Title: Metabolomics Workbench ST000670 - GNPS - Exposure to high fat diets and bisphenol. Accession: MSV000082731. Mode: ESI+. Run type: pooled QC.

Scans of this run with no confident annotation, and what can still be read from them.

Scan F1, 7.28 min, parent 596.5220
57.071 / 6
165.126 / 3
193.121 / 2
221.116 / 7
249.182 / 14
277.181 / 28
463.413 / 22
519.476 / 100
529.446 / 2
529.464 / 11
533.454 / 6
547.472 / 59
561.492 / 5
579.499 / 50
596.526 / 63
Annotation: Ion formula probably C36H70NO5+. Estimated probability 0.62.
Peak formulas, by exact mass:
- 57.071 C4H9+
- 221.116 C13H17O3+
- 277.181 C17H25O3+
- 463.413 C30H55O3+
- 519.476 C34H63O3+ (loss of C2H7NO2)
- 529.464 C35H61O3+ (loss of CH9NO2)
- 533.454 C34H61O4+ (loss of C2H9NO)
- 547.472 C35H63O4+ (loss of CH7NO)
- 561.492 C36H65O4+ (loss of H2O + NH3)
- 579.499 C36H67O5+ (loss of NH3)
- 596.526 precursor

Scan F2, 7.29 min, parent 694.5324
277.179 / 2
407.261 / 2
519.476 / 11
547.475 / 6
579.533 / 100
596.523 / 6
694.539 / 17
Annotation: The ion is C37H77NO8P+.

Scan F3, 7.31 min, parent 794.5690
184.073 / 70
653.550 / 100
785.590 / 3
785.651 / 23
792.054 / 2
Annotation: Ion formula probably C45H81NO8P+. Class: Glycerophospholipids. Estimated probability 0.84.
Peak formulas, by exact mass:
- 184.073 C5H15NO4P+
- 653.550 C43H73O4+

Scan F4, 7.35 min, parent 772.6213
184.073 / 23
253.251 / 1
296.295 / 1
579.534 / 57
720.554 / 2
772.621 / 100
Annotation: Ion formula probably C44H87NO7P+. A better scan would help confirm this. Estimated probability 0.73.
Peak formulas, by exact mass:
- 184.073 C5H15NO4P+
- 579.534 C37H71O4+
- 772.621 precursor

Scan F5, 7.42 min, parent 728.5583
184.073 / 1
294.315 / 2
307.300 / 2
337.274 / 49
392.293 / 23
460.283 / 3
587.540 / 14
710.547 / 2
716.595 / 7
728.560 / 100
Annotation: Tentatively the lipid PE O-36:3 (C41H78NO7P, [M+H]+). Estimated probability 0.52.
Peak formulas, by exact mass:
- 294.315 C20H40N+
- 307.300 C21H39O+
- 337.274 C21H37O3+
- 460.283 C23H43NO6P+
- 587.540 C39H71O3+
- 728.560 precursor

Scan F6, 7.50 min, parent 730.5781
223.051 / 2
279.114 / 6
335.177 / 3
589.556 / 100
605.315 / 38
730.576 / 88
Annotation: Ion formula probably C41H81NO7P+. Class: Glycerophospholipids. Estimated probability 0.87.
Peak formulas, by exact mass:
- 279.114 C15H20O3P+
- 589.556 C39H73O3+
- 730.576 precursor

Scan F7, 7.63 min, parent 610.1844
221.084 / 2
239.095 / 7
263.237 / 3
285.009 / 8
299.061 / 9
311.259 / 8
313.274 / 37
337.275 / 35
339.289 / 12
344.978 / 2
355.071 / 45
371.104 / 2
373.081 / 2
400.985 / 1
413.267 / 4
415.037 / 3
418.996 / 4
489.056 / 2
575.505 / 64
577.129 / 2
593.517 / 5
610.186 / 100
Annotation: Reads as siloxane background ion. Estimated probability 0.95.

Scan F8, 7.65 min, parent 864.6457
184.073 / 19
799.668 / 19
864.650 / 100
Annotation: Ion formula probably C50H91NO8P+. A better scan would help confirm this.

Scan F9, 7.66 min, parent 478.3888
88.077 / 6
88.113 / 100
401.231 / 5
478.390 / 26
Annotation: Ion formula probably C29H52NO4+. Class: Steroids and steroid derivatives. Estimated probability 0.68.
Peak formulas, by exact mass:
- 88.077 C4H10NO+
- 88.113 C5H14N+
- 478.390 precursor

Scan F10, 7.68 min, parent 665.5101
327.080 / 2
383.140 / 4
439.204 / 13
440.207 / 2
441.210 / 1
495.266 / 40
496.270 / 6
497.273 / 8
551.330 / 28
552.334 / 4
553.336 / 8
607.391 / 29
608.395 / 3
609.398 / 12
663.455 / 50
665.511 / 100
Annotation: The ion is C41H70NaO5+. Another ion of the same compound would help confirm this. Some main peaks are unassigned, so the spectrum may be mixed.

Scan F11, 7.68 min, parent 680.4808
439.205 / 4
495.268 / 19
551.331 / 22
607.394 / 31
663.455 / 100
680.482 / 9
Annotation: Likely Tris(2,4-di-tert-butylphenyl)phosphate, CC(C)(C)c1ccc(OP(=O)(Oc2ccc(C(C)(C)C)cc2C(C)(C)C)Oc2ccc(C(C)(C)C)cc2C(C)(C)C)c(C(C)(C)C)c1 (C42H63O4P, [M+NH4]+). Class: Organic phosphoric acids and derivatives. Estimated probability 0.73.
Structure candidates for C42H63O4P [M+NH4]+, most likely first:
- Tris(2,4-di-tert-butylphenyl)phosphate, CC(C)(C)c1ccc(OP(=O)(Oc2ccc(C(C)(C)C)cc2C(C)(C)C)Oc2ccc(C(C)(C)C)cc2C(C)(C)C)c(C(C)(C)C)c1: 73%
- tris(3,5-ditert-butylphenyl) phosphate, CC(C)(C)c1cc(OP(=O)(Oc2cc(C(C)(C)C)cc(C(C)(C)C)c2)Oc2cc(C(C)(C)C)cc(C(C)(C)C)c2)cc(C(C)(C)C)c1: 4%
- something else: 23%
Peak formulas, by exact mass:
- 439.205 C26H32O4P+
- 495.268 C30H40O4P+
- 551.331 C34H48O4P+
- 607.394 C38H56O4P+ (loss of C4H11N)
- 663.455 C42H64O4P+ (loss of NH3)
- 680.482 precursor

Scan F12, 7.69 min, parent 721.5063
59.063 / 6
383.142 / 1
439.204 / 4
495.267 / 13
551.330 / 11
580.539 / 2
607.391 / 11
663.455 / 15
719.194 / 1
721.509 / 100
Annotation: Ion formula probably C44H70N2O4P+. Another ion of the same compound would help confirm this. Estimated probability 0.78.
Peak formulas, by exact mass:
- 439.204 C26H32O4P+
- 495.267 C30H40O4P+
- 551.330 C34H48O4P+
- 607.391 C38H56O4P+
- 663.455 C42H64O4P+ (loss of C2H6N2)
- 721.509 precursor

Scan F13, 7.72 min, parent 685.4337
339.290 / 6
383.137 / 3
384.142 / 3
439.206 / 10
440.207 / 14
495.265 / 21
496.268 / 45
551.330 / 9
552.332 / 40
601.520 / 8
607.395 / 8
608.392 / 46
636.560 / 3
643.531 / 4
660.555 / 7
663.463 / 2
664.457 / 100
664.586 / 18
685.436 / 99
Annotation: Ion formula probably C42H63NaO4P+. Estimated probability 0.77.
Peak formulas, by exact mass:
- 439.206 C26H32O4P+
- 607.395 C38H56O4P+ (loss of C4H7Na)
- 685.436 precursor

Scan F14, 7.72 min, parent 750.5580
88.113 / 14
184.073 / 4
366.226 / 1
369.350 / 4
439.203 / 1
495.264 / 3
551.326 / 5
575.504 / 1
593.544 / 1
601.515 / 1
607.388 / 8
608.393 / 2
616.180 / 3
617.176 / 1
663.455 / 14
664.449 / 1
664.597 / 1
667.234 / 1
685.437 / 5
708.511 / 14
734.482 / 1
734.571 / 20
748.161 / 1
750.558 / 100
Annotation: Losses from the precursor: C3H6 to 708.511. Fragments with one fitting formula: 88.113 C5H14N+.

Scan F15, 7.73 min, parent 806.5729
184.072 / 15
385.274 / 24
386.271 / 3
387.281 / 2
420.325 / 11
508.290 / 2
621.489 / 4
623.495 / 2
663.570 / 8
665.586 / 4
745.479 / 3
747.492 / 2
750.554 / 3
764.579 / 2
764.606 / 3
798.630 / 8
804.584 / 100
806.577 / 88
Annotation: Ion formula probably C46H81NO8P+.

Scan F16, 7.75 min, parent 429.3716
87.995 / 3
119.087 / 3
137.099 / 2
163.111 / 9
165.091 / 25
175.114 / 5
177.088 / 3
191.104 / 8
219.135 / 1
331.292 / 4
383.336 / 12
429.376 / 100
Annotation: The ion is C29H49O2+. Class: Prenol lipids. A better scan would help confirm this. Estimated probability 0.96.
Structure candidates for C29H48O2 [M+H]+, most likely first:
- Cc1c(C)c2c(c(C)c1O)CCC(C)(C=CCC(C)CCCC(C)CCCC(C)C)O2: 23%
- something else: 77%
Peak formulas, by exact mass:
- 119.087 C9H11+
- 163.111 C11H15O+
- 165.091 C10H13O2+
- 429.376 precursor

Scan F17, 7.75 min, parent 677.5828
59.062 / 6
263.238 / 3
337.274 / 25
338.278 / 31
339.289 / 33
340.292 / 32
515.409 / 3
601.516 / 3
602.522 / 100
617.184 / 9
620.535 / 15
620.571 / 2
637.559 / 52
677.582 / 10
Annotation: Ion formula probably C41H77N2O5+. Another ion of the same compound would help confirm this.

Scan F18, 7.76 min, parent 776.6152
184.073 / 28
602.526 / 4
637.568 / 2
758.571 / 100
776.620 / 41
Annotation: Ion formula probably C43H87NO8P+. Some main peaks are unassigned, so the spectrum may be mixed.

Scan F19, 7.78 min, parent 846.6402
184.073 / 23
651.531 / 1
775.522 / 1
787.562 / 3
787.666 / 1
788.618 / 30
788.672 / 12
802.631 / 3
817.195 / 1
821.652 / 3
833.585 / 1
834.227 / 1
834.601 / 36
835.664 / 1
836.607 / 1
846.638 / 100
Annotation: Ion formula probably C48H90NNaO7P+. A better scan would help confirm this.
